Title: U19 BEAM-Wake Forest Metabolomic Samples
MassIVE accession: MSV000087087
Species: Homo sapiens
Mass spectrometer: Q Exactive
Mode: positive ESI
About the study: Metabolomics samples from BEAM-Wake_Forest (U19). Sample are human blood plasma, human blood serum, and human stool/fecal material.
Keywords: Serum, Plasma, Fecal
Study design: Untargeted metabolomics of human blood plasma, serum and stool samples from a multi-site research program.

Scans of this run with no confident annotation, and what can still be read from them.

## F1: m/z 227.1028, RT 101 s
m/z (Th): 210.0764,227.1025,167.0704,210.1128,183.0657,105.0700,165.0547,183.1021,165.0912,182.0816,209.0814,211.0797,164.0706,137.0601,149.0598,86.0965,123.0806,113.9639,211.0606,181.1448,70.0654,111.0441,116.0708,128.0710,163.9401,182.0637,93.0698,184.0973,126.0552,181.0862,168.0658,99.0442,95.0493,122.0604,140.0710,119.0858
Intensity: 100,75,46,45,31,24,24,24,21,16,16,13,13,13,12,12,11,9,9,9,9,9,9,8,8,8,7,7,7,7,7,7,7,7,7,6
[M+H]+ of C10H14N2O4; best candidate, uncertain: Porphobilinogen, NCc1[nH]cc(CCC(=O)O)c1CC(=O)O.
Structure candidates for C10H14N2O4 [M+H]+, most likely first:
- 0.63 Porphobilinogen, NCc1[nH]cc(CCC(=O)O)c1CC(=O)O
- 0.37 not listed
Assigned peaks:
- 227.1025 C10H15N2O4+ (precursor)
- 210.0764 C10H12NO4+ loss of NH3
- 184.0973 C9H14NO3+ loss of HNCO
- 183.0657 C9H11O4+ loss of CH4N2
- 182.0816 C9H12NO3+ loss of CH3NO
- 168.0658 C8H10NO3+ loss of C2H5NO
- 167.0704 C9H11O3+ loss of CH4N2O
- 165.0547 C9H9O3+ loss of CH6N2O
- 164.0706 C9H10NO2+ loss of CH5NO2
- 149.0598 C9H9O2+ loss of CH6N2O2
- 140.0710 C7H10NO2+ loss of C3H5NO2
- 137.0601 C8H9O2+ loss of C2H6N2O2
- 128.0710 C6H10NO2+ loss of C4H5NO2
- 126.0552 C6H8NO2+
- 123.0806 C8H11O+
- 122.0604 C7H8NO+
- 119.0858 C9H11+
- 116.0708 C5H10NO2+
- 111.0441 C6H7O2+
- 105.0700 C8H9+
- 99.0442 C5H7O2+
- 95.0493 C6H7O+
- 93.0698 C7H9+
- 86.0965 C5H12N+
- 70.0654 C4H8N+

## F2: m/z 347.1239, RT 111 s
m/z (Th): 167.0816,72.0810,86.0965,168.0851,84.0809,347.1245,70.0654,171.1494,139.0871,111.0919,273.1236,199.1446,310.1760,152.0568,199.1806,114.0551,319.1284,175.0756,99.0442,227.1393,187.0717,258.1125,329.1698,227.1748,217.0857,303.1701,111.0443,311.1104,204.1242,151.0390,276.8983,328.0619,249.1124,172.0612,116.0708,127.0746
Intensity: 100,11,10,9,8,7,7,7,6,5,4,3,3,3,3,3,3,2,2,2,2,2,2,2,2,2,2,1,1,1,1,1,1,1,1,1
Best ion formula, uncertain: C17H19N2O6+. The call may need more than this one scan.
Assigned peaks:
- 347.1245 C17H19N2O6+ (precursor)
- 167.0816 C8H11N2O2+
- 139.0871 C7H11N2O+
- 111.0919 C6H11N2+
- 86.0965 C5H12N+
- 84.0809 C5H10N+
- 72.0810 C4H10N+
- 70.0654 C4H8N+

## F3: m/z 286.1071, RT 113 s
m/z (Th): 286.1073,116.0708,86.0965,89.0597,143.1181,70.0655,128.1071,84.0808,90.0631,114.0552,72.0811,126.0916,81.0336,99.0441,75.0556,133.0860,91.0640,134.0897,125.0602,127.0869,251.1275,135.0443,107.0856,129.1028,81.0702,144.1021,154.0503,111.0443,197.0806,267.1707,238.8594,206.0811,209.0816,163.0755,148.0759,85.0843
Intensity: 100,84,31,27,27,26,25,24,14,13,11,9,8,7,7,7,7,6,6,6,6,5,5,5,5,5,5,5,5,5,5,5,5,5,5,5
Candidate ion formulas, none certain: C16H16NO4+ 0.61; C8H20N3O6S+ 0.38. If right, neutral C16H15NO4, [M+H]+. If C16H16NO4+: assigned ions: 209.0816 C11H13O4+, 206.0811 C11H12NO3+, 197.0806 C10H13O4+, 163.0755 C10H11O2+, 154.0503 C7H8NO3+, 148.0759 C9H10NO+, 135.0443 C8H7O2+, 125.0602 C7H9O2+, 116.0708 C5H10NO2+, 114.0552 C5H8NO2+, 111.0443 C6H7O2+, 107.0856 C8H11+, 99.0441 C5H7O2+, 84.0808 C5H10N+, 81.0702 C6H9+, 81.0336 C5H5O+, 72.0811 C4H10N+, 70.0655 C4H8N+. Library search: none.

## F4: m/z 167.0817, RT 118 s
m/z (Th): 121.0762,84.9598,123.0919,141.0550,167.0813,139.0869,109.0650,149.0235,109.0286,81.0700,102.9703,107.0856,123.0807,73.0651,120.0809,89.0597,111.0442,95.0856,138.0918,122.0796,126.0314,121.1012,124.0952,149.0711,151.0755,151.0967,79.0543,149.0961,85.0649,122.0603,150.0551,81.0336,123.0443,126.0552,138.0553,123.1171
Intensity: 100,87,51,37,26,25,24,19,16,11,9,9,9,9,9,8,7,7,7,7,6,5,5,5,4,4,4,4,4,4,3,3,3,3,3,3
Ion C8H11N2O2+, likely [M+H]+ of C8H10N2O2; structure open.
Assigned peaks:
- 167.0813 C8H11N2O2+ (precursor)
- 149.0711 C8H9N2O+ loss of H2O
- 139.0869 C7H11N2O+ loss of CO
- 123.0919 C7H11N2+ loss of CO2
- 121.0762 C7H9N2+ loss of CH2O2
- 111.0442 C6H7O2+ loss of C2H4N2
- 109.0650 C7H9O+ loss of CH2N2O
- 109.0286 C6H5O2+ loss of C2H6N2
- 95.0856 C7H11+ loss of CN2O2
- 81.0700 C6H9+ loss of C2H2N2O2
- 79.0543 C6H7+ loss of C2H4N2O2
- 73.0651 C4H9O+ loss of C4H2N2O

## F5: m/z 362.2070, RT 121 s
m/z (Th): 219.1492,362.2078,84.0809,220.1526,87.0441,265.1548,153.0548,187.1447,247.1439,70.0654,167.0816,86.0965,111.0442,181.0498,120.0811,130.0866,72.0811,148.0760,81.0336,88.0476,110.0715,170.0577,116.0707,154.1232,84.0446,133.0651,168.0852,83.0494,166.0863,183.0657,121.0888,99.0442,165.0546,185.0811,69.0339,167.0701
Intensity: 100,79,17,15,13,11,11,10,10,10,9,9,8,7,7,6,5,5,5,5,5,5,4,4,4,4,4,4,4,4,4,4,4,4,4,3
Small ions: 167.0816 C8H11N2O2+, 153.0548 C8H9O3+, 130.0866 C6H12NO2+, 120.0811 C8H10N+, 111.0442 C6H7O2+, 87.0441 C4H7O2+, 86.0965 C5H12N+, 84.0809 C5H10N+, 72.0811 C4H10N+, 70.0654 C4H8N+. Possible markers: 84.0809 (lysine or pipecolate immonium). Candidate ion formulas, none certain: C19H28N3O4+ 0.29. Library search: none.

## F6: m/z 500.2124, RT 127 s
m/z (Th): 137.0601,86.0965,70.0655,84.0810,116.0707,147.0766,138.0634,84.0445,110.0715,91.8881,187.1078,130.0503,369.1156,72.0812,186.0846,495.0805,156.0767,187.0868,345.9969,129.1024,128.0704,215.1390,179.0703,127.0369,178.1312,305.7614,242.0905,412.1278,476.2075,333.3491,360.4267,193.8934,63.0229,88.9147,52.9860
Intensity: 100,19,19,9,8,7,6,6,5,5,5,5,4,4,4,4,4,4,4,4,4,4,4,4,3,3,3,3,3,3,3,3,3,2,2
Small ions: 147.0766 C5H11N2O3+, 137.0601 C8H9O2+, 116.0707 C5H10NO2+, 110.0715 C5H8N3+, 86.0965 C5H12N+, 84.0810 C5H10N+, 84.0445 C4H6NO+, 70.0655 C4H8N+. Possible markers: 86.0965 (leucine or isoleucine immonium), 70.0655 (proline immonium). No formula scored well. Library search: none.

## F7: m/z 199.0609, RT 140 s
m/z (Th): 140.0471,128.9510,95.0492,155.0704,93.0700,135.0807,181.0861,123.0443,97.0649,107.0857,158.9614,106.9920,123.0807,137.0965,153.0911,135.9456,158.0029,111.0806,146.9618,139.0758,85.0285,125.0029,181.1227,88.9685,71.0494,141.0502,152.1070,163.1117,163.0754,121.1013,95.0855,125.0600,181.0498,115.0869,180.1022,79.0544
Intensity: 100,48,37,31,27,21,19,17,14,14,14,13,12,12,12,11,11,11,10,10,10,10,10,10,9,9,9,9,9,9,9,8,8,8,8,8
Tentatively Syringic acid, COc1cc(C(=O)O)cc(OC)c1O or a related isomer (C9H10O5, [M+H]+).
Structure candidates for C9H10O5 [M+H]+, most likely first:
- 0.27 Syringic acid, COc1cc(C(=O)O)cc(OC)c1O
- 0.12 3-Hydroxy-4,5-dimethoxybenzoic acid, COc1cc(C(=O)O)cc(O)c1OC
- 0.61 not listed
Assigned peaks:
- 181.0498 C9H9O4+ loss of H2O
- 155.0704 C8H11O3+ loss of CO2
- 140.0471 C7H8O3+•
- 125.0600 C7H9O2+ loss of C2H2O3
- 123.0443 C7H7O2+ loss of C2H4O3
- 111.0806 C7H11O+ loss of C2O4
- 97.0649 C6H9O+
- 95.0492 C6H7O+
- 93.0700 C7H9+
- 85.0285 C4H5O2+
- 79.0544 C6H7+
- 71.0494 C4H7O+

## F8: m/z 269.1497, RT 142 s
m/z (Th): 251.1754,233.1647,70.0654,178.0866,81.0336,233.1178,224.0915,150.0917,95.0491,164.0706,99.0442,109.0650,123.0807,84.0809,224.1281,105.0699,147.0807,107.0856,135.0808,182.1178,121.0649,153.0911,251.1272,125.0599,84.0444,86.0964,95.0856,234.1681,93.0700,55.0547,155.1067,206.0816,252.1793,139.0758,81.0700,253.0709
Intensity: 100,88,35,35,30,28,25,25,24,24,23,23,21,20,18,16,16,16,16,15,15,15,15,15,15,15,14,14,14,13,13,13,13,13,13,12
Ion C13H21N2O4+, likely [M+NH4]+ of C13H17NO4; structure open. A better scan would help confirm this.
Assigned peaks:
- 224.1281 C12H18NO3+ loss of CH3NO
- 224.0915 C11H14NO4+ loss of C2H7N
- 206.0816 C11H12NO3+ loss of C2H9NO
- 182.1178 C10H16NO2+ loss of C3H5NO2
- 178.0866 C10H12NO2+ loss of C3H9NO2
- 164.0706 C9H10NO2+
- 155.1067 C9H15O2+
- 153.0911 C9H13O2+
- 150.0917 C9H12NO+
- 147.0807 C10H11O+
- 139.0758 C8H11O2+
- 135.0808 C9H11O+
- 125.0599 C7H9O2+
- 123.0807 C8H11O+
- 121.0649 C8H9O+
- 109.0650 C7H9O+
- 107.0856 C8H11+
- 105.0699 C8H9+
- 99.0442 C5H7O2+
- 95.0856 C7H11+
- 95.0491 C6H7O+
- 93.0700 C7H9+
- 86.0964 C5H12N+
- 84.0809 C5H10N+
- 84.0444 C4H6NO+
- 81.0700 C6H9+
- 81.0336 C5H5O+
- 70.0654 C4H8N+
- 55.0547 C4H7+

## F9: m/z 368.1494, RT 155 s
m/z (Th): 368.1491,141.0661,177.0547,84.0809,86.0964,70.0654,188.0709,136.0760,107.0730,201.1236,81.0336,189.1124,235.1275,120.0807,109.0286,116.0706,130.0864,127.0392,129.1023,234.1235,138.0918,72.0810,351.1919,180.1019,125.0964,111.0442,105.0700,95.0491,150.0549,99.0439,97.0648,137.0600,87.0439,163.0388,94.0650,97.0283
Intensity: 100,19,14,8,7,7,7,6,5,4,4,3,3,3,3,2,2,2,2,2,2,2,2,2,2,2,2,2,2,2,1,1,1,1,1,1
Small ions: 141.0661 C6H9N2O2+, 138.0918 C8H12NO+, 136.0760 C8H10NO+, 130.0864 C6H12NO2+, 129.1023 C6H13N2O+, 127.0392 C6H7O3+, 125.0964 C8H13O+, 120.0807 C8H10N+, 116.0706 C5H10NO2+, 111.0442 C6H7O2+, 109.0286 C6H5O2+, 105.0700 C8H9+, 99.0439 C5H7O2+, 97.0648 C6H9O+, 97.0283 C5H5O2+, 95.0491 C6H7O+, 94.0650 C6H8N+, 87.0439 C4H7O2+, 86.0964 C5H12N+, 84.0809 C5H10N+, 81.0336 C5H5O+, 72.0810 C4H10N+, 70.0654 C4H8N+. Possible markers: 136.0760 (tyrosine immonium), 120.0807 (phenylalanine immonium), 86.0964 (leucine or isoleucine immonium). Candidate ion formulas, none certain: C13H26N3O7S+ 0.13. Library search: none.

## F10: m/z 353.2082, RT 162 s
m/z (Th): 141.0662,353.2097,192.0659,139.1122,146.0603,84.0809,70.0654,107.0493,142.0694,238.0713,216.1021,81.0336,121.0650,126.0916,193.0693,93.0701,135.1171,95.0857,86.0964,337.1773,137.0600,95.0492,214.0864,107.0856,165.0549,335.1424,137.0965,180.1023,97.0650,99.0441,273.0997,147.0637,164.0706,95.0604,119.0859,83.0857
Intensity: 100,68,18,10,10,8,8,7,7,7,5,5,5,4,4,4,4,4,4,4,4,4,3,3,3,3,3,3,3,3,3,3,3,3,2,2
Small ions: 141.0662 C6H9N2O2+, 139.1122 C9H15O+, 107.0493 C7H7O+, 84.0809 C5H10N+, 70.0654 C4H8N+. Candidate ion formulas, none certain: C18H29N2O5+ 0.11. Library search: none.

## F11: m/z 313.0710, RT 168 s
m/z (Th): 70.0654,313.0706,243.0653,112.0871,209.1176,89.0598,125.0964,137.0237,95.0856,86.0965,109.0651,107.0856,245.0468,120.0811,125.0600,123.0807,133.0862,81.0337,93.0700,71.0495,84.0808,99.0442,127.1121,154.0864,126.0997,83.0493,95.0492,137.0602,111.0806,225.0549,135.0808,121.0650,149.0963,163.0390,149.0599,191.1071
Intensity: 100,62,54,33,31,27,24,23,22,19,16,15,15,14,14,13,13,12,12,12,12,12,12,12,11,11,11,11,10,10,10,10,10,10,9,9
Small ions: 154.0864 C8H12NO2+, 133.0862 C6H13O3+, 125.0600 C7H9O2+, 120.0811 C8H10N+, 112.0871 C5H10N3+, 111.0806 C7H11O+, 109.0651 C7H9O+, 107.0856 C8H11+, 99.0442 C5H7O2+, 95.0856 C7H11+, 95.0492 C6H7O+, 93.0700 C7H9+, 89.0598 C4H9O2+, 86.0965 C5H12N+, 84.0808 C5H10N+, 83.0493 C5H7O+, 81.0337 C5H5O+, 71.0495 C4H7O+, 70.0654 C4H8N+. Possible markers: 89.0598 (polyethylene glycol unit), 86.0965 (leucine or isoleucine immonium), 70.0654 (proline immonium). No formula scored well. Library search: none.

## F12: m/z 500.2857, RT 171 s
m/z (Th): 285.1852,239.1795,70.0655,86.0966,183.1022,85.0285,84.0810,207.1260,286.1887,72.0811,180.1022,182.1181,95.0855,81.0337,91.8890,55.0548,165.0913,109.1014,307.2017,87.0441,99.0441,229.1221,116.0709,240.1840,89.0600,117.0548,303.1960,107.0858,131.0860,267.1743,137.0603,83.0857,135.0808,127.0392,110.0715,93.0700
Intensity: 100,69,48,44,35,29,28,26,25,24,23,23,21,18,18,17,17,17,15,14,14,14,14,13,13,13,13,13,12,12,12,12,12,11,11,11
Best ion formula, uncertain: C25H42NO9+.
Assigned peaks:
- 303.1960 C19H27O3+
- 267.1743 C19H23O+
- 239.1795 C18H23+
- 229.1221 C15H17O2+
- 207.1260 C12H17NO2+•
- 183.1022 C10H15O3+
- 182.1181 C10H16NO2+
- 180.1022 C10H14NO2+
- 165.0913 C10H13O2+
- 137.0603 C8H9O2+
- 135.0808 C9H11O+
- 131.0860 C10H11+
- 127.0392 C6H7O3+
- 117.0548 C5H9O3+
- 109.1014 C8H13+
- 107.0858 C8H11+
- 99.0441 C5H7O2+
- 95.0855 C7H11+
- 93.0700 C7H9+
- 89.0600 C4H9O2+
- 87.0441 C4H7O2+
- 85.0285 C4H5O2+
- 83.0857 C6H11+
- 81.0337 C5H5O+
- 55.0548 C4H7+

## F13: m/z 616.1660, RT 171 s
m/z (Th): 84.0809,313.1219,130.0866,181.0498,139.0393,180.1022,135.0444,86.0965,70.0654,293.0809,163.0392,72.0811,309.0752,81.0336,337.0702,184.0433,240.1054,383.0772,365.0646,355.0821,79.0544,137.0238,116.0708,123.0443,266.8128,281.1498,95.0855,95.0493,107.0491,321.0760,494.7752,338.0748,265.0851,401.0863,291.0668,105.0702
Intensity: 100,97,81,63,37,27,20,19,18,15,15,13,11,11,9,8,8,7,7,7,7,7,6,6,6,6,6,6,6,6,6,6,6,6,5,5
Best ion formula, uncertain: C29H30NO14+.
Structure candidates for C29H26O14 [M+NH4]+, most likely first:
- 0.30 Yunnaneic acid F, O=C(C=CC1=CC2C(c3ccc(O)c(O)c3)C(C(=O)O)C1C1(O)OC(=O)CC21O)OC(Cc1ccc(O)c(O)c1)C(=O)O
- 0.70 not listed
Assigned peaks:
- 401.0863 C20H17O9+
- 383.0772 C20H15O8+
- 365.0646 C20H13O7+
- 355.0821 C19H15O7+
- 337.0702 C19H13O6+
- 321.0760 C19H13O5+
- 313.1219 C22H17O2+
- 309.0752 C18H13O5+
- 293.0809 C18H13O4+
- 181.0498 C9H9O4+
- 180.1022 C10H14NO2+
- 163.0392 C9H7O3+
- 139.0393 C7H7O3+
- 137.0238 C7H5O3+
- 135.0444 C8H7O2+
- 130.0866 C6H12NO2+
- 123.0443 C7H7O2+
- 116.0708 C5H10NO2+
- 107.0491 C7H7O+
- 105.0702 C8H9+
- 95.0855 C7H11+
- 95.0493 C6H7O+
- 86.0965 C5H12N+
- 84.0809 C5H10N+
- 81.0336 C5H5O+
- 79.0544 C6H7+
- 72.0811 C4H10N+
- 70.0654 C4H8N+

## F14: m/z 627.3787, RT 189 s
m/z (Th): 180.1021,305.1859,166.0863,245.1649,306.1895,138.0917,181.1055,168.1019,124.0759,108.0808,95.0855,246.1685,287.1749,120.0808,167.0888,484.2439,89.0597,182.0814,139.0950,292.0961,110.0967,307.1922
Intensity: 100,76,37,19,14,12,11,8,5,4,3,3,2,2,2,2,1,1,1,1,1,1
Small ions: 138.0917 C8H12NO+. Candidate ion formulas, none certain: C31H55N4O7S+ 0.32. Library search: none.

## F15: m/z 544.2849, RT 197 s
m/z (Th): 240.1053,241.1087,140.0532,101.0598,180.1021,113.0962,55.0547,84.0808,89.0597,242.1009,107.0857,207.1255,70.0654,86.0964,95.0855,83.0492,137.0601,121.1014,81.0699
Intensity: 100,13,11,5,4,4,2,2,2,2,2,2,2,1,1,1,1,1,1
Small ions: 101.0598 C5H9O2+. Candidate ion formulas, none certain: C29H42N3O5S+ 0.16. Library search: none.

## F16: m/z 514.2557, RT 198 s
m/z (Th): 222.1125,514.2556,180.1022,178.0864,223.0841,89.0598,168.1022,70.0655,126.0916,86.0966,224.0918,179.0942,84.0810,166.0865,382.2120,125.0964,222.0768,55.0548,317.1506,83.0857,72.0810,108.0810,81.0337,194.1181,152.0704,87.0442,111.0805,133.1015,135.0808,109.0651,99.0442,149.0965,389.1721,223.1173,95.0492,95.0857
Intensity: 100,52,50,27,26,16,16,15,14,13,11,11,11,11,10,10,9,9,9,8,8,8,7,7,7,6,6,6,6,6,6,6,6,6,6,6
Small ions: 149.0965 C10H13O+, 135.0808 C9H11O+, 133.1015 C10H13+, 126.0916 C7H12NO+, 125.0964 C8H13O+, 111.0805 C7H11O+, 109.0651 C7H9O+, 108.0810 C7H10N+, 99.0442 C5H7O2+, 95.0857 C7H11+, 95.0492 C6H7O+, 89.0598 C4H9O2+, 87.0442 C4H7O2+, 86.0966 C5H12N+, 84.0810 C5H10N+, 83.0857 C6H11+, 81.0337 C5H5O+, 72.0810 C4H10N+, 70.0655 C4H8N+, 55.0548 C4H7+. Possible markers: 89.0598 (polyethylene glycol unit), 70.0655 (proline immonium). Candidate ion formulas, none certain: C25H41NO8P+ 0.22; C27H36N3O7+ 0.12. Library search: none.
